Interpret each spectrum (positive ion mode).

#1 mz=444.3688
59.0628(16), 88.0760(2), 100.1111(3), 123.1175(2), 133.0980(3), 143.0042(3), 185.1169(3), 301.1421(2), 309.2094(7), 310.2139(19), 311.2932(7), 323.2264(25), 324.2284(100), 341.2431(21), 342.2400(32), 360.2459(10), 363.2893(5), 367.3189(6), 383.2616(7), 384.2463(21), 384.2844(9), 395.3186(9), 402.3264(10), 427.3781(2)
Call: Ranked ion formulas (unconfirmed): C25H50NO5+ 0.08. RT = 198 s

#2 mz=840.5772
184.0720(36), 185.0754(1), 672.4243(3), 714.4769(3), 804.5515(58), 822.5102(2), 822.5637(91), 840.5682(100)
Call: Losses from the precursor: H2O to 822.5637, 2 H2O to 804.5515. RT = 224 s

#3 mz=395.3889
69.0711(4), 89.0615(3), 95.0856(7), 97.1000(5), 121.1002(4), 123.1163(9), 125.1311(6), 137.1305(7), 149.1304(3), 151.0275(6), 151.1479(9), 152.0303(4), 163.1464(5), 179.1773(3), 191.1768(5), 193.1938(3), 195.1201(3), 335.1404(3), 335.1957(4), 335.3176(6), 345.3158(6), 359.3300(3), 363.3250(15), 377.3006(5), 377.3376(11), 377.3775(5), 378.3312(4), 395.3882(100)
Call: Ion formula probably C26H51O2+. RT = 228 s

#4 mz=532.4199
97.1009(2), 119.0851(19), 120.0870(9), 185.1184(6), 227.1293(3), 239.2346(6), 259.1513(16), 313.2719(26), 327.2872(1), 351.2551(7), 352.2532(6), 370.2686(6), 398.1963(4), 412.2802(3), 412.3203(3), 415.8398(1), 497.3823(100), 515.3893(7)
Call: Losses from the precursor: H2O + NH3 to 497.3823. Fragments with one fitting formula: 119.0851 C9H11+. RT = 251 s

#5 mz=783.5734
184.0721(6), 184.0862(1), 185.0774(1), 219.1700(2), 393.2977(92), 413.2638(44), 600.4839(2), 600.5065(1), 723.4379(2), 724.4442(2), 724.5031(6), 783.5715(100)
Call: C46H80NaO8+; most likely C46H80O8 as [M+Na]+. No structure assigned. Estimated probability 0.83. RT = 251 s

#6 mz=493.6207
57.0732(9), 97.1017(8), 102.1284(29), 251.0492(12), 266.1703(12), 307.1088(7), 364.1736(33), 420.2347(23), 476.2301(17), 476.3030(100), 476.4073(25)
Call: Fragments with one fitting formula: 102.1284 C6H16N+, 97.1017 C7H13+. RT = 323 s

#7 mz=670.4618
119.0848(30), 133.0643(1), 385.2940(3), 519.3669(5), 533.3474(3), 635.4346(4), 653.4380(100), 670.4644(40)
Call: C40H64NO7+; most likely C40H60O7 as [M+NH4]+. No structure assigned. Estimated probability 0.78. RT = 323 s.
Candidates for C40H60O7 [M+NH4]+, with the chance of each: CCCCCCCCCCCCCCCCCC(=O)OCC(O)C1OC(c2ccc(C)cc2)OC2COC(c3ccc(C)cc3)OC21: 30%; CCCCCCCCCCCCCCCCCC(=O)OCC(O)C1OC(c2ccc(C)c(C)c2)OC2COC(c3ccccc3)OC21 (in silico): 3%; CCCCCCCCCCCCCCCC(=O)OCC(O)C1OC(c2ccc(CC)cc2)OC2COC(c3ccc(CC)cc3)OC21 (in silico): 3%; none of these: 64%

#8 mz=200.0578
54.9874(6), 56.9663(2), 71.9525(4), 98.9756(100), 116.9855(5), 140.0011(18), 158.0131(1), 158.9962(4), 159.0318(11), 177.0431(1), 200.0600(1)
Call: Reads as calcium adduct ion (CaC7H14NO3+). Estimated probability 0.58. RT = 326 s

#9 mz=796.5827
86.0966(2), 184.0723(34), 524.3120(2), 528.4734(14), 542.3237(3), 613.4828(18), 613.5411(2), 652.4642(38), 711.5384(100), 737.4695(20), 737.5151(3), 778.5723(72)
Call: Ion formula C45H83NO8P+; adduct and structure open. Estimated probability 0.92. RT = 334 s

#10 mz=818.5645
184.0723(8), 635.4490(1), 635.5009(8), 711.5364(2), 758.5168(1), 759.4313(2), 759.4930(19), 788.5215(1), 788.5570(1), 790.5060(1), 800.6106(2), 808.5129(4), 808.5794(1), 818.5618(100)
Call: Ion formula probably C45H82NNaO8P+. RT = 334 s

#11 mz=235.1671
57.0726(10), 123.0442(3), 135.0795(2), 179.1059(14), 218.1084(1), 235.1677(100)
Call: [M+H]+ of C15H22O2; a weak lead is 3,5-Ditert-butyl-4-hydroxybenzaldehyde, CC(C)(C)c1cc(C=O)cc(C(C)(C)C)c1O or something close to it. Estimated probability 0.58. RT = 374 s.
Candidates for C15H22O2 [M+H]+, with the chance of each: 3,5-Ditert-butyl-4-hydroxybenzaldehyde, CC(C)(C)c1cc(C=O)cc(C(C)(C)C)c1O: 44%; 3,5-Di-tert-butylsalicylaldehyde, CC(C)(C)c1cc(C=O)c(O)c(C(C)(C)C)c1: 6%; none of these: 50%

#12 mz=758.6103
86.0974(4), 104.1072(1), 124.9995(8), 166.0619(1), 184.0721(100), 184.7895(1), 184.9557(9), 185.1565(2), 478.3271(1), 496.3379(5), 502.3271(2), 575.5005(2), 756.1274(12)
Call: Ranked ion formulas (unconfirmed): C43H85NO7P+ 0.13. RT = 385 s

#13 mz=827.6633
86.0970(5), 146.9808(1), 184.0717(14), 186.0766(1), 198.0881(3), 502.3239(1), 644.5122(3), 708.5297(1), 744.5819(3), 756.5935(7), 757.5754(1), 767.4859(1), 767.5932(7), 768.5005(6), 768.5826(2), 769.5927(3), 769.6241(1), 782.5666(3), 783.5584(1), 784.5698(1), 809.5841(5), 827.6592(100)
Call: Ion formula probably C47H92N2O7P+. Another ion of the same compound would help confirm this. Estimated probability 0.65. RT = 411 s

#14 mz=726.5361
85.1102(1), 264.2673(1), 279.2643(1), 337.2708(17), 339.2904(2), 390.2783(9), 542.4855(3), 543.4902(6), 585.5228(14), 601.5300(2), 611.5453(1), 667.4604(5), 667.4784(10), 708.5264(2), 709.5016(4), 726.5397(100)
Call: Probably PE O-36:4, C41H76NO7P, as [M+H]+. A better scan would help confirm this. Estimated probability 0.71. RT = 412 s

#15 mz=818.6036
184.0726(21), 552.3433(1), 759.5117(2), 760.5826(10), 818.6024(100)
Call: C48H85NO7P+; most likely C48H84NO7P as [M+H]+. No structure assigned. Estimated probability 0.82. RT = 416 s

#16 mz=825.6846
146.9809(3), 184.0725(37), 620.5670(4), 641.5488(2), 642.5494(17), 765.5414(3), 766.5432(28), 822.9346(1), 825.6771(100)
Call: A weak lead: SM 43:3;O2, C48H93N2O6P, [M+H]+. RT = 466 s

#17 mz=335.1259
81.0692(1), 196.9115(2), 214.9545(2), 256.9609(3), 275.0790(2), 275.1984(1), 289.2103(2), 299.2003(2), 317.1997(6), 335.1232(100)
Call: Ion formula C19H20NaO4+; adduct and structure open. Another ion of the same compound would help confirm this. RT = 501 s

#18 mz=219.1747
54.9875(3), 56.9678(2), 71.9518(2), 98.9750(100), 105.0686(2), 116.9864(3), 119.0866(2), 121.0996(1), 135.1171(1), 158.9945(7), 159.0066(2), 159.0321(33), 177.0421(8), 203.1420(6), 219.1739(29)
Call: Ion formula probably C15H23O+. This spectrum alone may not be enough to confirm it. Much of the strong signal is not assigned to this ion. RT = 512 s

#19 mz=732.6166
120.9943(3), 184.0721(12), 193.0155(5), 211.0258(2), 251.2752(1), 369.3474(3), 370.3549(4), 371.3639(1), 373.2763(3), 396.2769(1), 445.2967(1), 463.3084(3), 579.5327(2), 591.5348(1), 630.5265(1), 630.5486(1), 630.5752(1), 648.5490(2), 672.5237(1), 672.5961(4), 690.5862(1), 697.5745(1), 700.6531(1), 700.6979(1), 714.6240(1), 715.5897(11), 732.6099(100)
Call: Losses from the precursor: NH3 to 715.5897, C2H4O2 to 672.5961. RT = 546 s

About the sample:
Organism or sample type: Ovis aries
Study design: Pregnant sheep were exposed to three doses of bisphenol A (BPA) during gestation, and plasma lipid profiles were compared with untreated controls. The aim is to test whether gestational BPA exposure alters circulating free fatty acids and causes dyslipidemia.
Material: plasma
Dose: medium
Treatment: gestational BPA
Dataset: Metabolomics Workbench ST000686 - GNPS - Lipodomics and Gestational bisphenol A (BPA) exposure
